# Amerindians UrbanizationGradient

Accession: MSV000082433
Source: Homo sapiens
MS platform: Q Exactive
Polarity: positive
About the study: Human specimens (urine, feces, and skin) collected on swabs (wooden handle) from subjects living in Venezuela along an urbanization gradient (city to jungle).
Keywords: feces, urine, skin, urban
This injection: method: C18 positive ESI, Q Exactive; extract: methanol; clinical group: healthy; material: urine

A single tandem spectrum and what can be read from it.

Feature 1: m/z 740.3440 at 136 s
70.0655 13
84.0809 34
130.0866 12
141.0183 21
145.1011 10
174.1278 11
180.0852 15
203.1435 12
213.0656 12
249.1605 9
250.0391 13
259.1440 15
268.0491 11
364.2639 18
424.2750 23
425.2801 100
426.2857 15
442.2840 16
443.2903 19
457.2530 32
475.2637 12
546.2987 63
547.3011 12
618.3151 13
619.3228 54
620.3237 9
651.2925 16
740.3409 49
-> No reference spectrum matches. No confident formula. Small ions: 174.1278 C12H16N+, 145.1011 C11H13+, 130.0866 C6H12NO2+, 84.0809 C5H10N+, 70.0655 C4H8N+. Possible markers: 84.0809 (lysine or pipecolate immonium).
